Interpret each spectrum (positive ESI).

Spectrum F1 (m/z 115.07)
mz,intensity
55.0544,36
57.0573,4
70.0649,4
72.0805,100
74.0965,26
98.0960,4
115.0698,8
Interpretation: No annotation. It comes off at 900 s.

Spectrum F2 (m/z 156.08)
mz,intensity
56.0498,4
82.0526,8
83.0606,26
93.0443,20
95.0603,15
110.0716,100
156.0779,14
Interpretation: Unknown. It comes off at 916 s.

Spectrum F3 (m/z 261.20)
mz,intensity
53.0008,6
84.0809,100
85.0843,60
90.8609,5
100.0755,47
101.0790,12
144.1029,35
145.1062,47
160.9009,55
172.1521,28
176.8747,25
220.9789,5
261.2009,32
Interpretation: Ion formula probably C12H26N3O3+. What was isolated is the M+1 isotope of that ion. It comes off at 899 s.

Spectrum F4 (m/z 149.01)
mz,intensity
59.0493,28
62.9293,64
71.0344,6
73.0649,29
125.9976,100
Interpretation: Not annotated. It comes off at 905 s.

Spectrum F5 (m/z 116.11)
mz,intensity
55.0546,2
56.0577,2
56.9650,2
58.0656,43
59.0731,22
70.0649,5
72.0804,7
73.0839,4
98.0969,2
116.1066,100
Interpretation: Unknown. It comes off at 904 s.

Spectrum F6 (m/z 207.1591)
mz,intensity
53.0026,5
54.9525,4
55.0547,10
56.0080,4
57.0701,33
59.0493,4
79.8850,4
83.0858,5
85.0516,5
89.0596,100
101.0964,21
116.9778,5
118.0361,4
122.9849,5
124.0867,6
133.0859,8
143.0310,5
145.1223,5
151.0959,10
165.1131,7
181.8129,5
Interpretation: Small ions: 145.1223 C8H17O2+, 133.0859 C6H13O3+, 124.0867 C6H10N3+, 101.0964 C6H13O+, 89.0596 C4H9O2+, 57.0701 C4H9+. Commonly read as 89.0596 (polyethylene glycol unit), though other structures fit. It comes off at 920 s.

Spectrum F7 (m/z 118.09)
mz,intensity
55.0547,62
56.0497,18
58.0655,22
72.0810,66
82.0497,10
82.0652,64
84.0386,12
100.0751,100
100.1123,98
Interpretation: No confident match or formula. It comes off at 907 s.

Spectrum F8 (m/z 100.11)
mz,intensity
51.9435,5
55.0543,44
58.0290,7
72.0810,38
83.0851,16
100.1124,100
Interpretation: Small ions: 83.0851 C6H11+. It comes off at 903 s.

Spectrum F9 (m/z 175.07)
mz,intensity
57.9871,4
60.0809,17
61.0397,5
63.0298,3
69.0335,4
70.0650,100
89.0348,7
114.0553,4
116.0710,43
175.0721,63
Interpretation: Small ions: 116.0710 C5H10NO2+, 70.0650 C4H8N+, 60.0809 C3H10N+. Commonly read as 70.0650 (proline immonium), though other structures fit. It comes off at 913 s.

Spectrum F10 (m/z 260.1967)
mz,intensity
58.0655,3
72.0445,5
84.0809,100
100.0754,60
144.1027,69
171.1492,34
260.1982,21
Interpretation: Small ions: 171.1492 C9H19N2O+, 100.0754 C5H10NO+, 84.0809 C5H10N+, 72.0445 C3H6NO+. Commonly read as 84.0809 (lysine or pipecolate immonium), though other structures fit. It comes off at 905 s.

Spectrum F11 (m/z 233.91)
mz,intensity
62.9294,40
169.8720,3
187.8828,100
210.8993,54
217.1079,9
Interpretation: Reads as inorganic or metal-containing ion. It comes off at 922 s.

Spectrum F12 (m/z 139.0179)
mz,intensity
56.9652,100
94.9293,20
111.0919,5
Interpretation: Reads as inorganic or metal-containing ion. It comes off at 910 s.

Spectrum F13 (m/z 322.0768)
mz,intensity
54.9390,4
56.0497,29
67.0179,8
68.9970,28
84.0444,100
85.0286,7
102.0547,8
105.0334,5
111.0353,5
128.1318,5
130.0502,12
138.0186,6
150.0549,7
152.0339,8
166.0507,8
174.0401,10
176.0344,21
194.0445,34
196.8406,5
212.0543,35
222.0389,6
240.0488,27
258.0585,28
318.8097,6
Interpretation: Small ions: 174.0401 C6H8NO5+, 152.0339 C7H6NO3+, 130.0502 C5H8NO3+, 102.0547 C4H8NO2+, 85.0286 C4H5O2+, 84.0444 C4H6NO+, 67.0179 C4H3O+, 56.0497 C3H6N+. Commonly read as 84.0444 (glutamate or glutamine fragment), though other structures fit. It comes off at 903 s.

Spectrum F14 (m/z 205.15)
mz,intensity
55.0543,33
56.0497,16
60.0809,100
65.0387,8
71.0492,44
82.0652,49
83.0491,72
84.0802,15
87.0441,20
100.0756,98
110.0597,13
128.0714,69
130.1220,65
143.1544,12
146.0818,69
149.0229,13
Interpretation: Small ions: 143.1544 C8H19N2+, 60.0809 C3H10N+, 56.0497 C3H6N+. It comes off at 921 s.

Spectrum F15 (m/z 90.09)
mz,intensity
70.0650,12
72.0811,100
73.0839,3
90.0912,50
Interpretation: Small ions: 72.0811 C4H10N+. It comes off at 911 s.

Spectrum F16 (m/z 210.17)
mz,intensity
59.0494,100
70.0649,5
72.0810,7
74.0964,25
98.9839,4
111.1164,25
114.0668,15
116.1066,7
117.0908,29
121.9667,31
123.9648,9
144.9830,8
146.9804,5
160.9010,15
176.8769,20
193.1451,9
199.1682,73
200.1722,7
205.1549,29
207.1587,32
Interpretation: Small ions: 74.0964 C4H12N+. It comes off at 911 s.

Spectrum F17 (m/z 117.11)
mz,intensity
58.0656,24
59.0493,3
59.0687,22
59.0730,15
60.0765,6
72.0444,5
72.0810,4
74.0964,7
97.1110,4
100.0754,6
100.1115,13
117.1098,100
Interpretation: Ion formula probably C6H14NO+. What was isolated is the M+1 isotope of that ion. It comes off at 913 s.

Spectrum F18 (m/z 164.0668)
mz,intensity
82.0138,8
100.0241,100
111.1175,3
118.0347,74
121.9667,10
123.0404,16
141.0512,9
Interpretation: Reads as magnesium adduct ion (MgC6H10N3O+). It comes off at 896 s.

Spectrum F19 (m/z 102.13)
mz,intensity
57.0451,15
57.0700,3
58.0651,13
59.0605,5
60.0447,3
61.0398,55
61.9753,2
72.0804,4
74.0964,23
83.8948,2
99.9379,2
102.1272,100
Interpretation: Unassigned. It comes off at 915 s.

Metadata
Sample origin: Homo sapiens
Mass spectrometer: Q Exactive
Sample: smoking: NonSmoker; clinical group: resistant hypertension patients; extract: chloroform/methanol/water (1:3:1); method: pHILIC, Q Exactive, positive mode MS/MS; material: urine
Data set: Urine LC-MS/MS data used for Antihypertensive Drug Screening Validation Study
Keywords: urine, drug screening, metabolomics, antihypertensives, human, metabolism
